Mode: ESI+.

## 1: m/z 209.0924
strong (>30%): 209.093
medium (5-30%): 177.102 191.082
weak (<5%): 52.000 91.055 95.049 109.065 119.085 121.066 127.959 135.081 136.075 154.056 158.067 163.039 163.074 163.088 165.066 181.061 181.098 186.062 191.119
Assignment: Ion formula probably C10H13N2O3+. tR 1.3 min.
Annotated peaks: 91.055: C7H7+ | 95.049: C6H7O+ | 109.065: C7H9O+ | 119.085: C9H11+ loss of CH2N2O3 | 121.066: C8H9O+ loss of C2H4N2O2 | 135.081: C9H11O+ loss of CH2N2O2 | 136.075: C8H10NO+ loss of C2H3NO2 | 163.039: C9H7O3+ loss of CH6N2 | 163.088: C9H11N2O+ loss of CH2O2 | 165.066: C8H9N2O2+ loss of C2H4O | 181.061: C8H9N2O3+ loss of C2H4 | 181.098: C9H13N2O2+ loss of CO | 191.082: C10H11N2O2+ loss of H2O | 209.093: C10H13N2O3+ (precursor)

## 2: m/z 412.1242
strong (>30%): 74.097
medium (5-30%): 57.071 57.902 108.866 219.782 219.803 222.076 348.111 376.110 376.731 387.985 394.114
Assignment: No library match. Candidate ion formulas, none certain: C18H22NO10+, score 0.83. Assuming C18H22NO10+: assigned ions: 394.114 C18H20NO9+, 222.076 C11H12NO4+, 74.097 C4H12N+, 57.071 C4H9+. tR 1.8 min.

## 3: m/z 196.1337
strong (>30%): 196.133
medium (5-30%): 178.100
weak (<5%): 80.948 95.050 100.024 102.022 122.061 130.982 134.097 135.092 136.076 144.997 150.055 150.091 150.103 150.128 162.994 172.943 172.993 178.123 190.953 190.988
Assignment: The ion is C11H18NO2+. tR 0.8 min.

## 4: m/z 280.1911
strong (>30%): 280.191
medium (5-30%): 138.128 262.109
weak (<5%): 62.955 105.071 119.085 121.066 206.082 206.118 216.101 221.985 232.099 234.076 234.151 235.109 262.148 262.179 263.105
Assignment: Ion C16H26NO3+, likely [M+H]+ of C16H25NO3; structure open. tR 1.3 min.

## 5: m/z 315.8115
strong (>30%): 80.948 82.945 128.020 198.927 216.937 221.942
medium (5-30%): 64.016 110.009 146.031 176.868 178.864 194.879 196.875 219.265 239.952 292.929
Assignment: Likely inorganic or metal-containing ion. tR 0.7 min.

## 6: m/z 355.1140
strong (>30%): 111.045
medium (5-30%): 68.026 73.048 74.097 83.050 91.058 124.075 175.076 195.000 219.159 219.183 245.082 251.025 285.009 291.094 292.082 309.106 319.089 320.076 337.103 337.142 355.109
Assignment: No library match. Candidate ion formulas, none certain: C15H19N2O8+, score 0.83. Top candidate: [M+H]+ of C15H18N2O8. Assuming C15H19N2O8+: fragments: 337.103 C15H17N2O7+, 292.082 C14H14NO6+, 245.082 C14H13O4+, 175.076 C11H11O2+, 111.045 C6H7O2+, 83.050 C5H7O+, 74.097 C4H12N+. Neutral losses: H2O to 337.103. tR 1.3 min.

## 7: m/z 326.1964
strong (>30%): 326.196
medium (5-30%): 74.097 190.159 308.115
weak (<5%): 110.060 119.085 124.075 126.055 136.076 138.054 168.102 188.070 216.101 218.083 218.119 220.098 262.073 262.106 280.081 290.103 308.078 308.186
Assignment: Ion formula probably C17H28NO5+. This ion alone may not settle the call. tR 1.7 min.
Annotated peaks: 74.097: C4H12N+ | 110.060: C6H8NO+ | 119.085: C9H11+ | 124.075: C7H10NO+ | 126.055: C6H8NO2+ | 136.076: C8H10NO+ | 138.054: C7H8NO2+ | 168.102: C9H14NO2+ | 190.159: C13H20N+ | 308.186: C17H26NO4+ loss of H2O | 326.196: C17H28NO5+ (precursor)

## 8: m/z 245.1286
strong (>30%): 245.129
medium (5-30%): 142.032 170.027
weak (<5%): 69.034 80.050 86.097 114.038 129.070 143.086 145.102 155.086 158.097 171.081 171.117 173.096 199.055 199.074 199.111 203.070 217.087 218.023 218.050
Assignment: Ion formula probably C14H17N2O2+. tR 2.0 min.

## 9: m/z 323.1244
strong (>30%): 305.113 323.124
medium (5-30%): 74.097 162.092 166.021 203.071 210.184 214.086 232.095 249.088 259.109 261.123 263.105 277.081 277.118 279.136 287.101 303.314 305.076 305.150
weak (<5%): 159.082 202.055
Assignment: The ion is C15H19N2O6+. tR 1.0 min.

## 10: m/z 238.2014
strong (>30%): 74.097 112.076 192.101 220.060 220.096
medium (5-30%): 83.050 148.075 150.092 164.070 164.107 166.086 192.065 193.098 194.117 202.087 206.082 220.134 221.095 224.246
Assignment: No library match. Formula: undetermined. Low-mass fragments fit 74.097 C4H12N+. tR 1.6 min.

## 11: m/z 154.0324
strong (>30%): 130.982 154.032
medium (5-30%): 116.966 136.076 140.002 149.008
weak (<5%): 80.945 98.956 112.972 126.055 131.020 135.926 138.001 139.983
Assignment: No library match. Formula: undetermined. tR 0.9 min.

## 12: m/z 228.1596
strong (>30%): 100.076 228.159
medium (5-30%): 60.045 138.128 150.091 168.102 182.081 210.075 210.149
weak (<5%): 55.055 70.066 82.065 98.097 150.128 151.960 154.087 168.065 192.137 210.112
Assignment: Ion C12H22NO3+, likely [M+H]+ of C12H21NO3; structure open. tR 1.5 min.
Annotated peaks: 55.055: C4H7+ | 60.045: C2H6NO+ | 70.066: C4H8N+ | 82.065: C5H8N+ | 98.097: C6H12N+ | 100.076: C5H10NO+ | 138.128: C9H16N+ loss of C3H6O3 | 150.091: C9H12NO+ loss of C3H10O2 | 150.128: C10H16N+ loss of C2H6O3 | 154.087: C8H12NO2+ loss of C4H10O | 168.102: C9H14NO2+ loss of C3H8O | 210.149: C12H20NO2+ loss of H2O | 228.159: C12H22NO3+ (precursor)

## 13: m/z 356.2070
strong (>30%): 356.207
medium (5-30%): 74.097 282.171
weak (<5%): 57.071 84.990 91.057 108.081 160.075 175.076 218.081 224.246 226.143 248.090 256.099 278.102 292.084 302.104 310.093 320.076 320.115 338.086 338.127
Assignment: Reads as calcium adduct ion (CaC12H34N3O6+). tR 1.4 min.

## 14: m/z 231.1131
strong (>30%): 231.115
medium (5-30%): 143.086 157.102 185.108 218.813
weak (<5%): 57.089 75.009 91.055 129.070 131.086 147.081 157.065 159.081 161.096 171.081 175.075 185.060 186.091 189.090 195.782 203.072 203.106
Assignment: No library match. Formula: undetermined. Neutral losses: CH2O2 to 185.108. Low-mass fragments fit 157.102 C12H13+, 143.086 C11H11+, 131.086 C10H11+, 129.070 C10H9+, 91.055 C7H7+. tR 1.8 min.

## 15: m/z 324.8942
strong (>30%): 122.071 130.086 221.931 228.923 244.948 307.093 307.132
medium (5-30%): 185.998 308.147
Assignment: Likely inorganic or metal-containing ion. This scan alone may not settle the call. tR 0.8 min.

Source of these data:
Source given for the study: environmental samples
Instrument: Q Exactive HF
Study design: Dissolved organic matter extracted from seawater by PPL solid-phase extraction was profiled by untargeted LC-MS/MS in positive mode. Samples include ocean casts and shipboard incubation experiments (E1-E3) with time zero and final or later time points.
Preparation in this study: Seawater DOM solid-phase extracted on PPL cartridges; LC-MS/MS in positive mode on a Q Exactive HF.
Method: LC-MS/MS positive mode, Q Exactive HF
Extract: PPL solid-phase extraction
Material: seawater dissolved organic matter
Setting: incubation experiment E2
Study: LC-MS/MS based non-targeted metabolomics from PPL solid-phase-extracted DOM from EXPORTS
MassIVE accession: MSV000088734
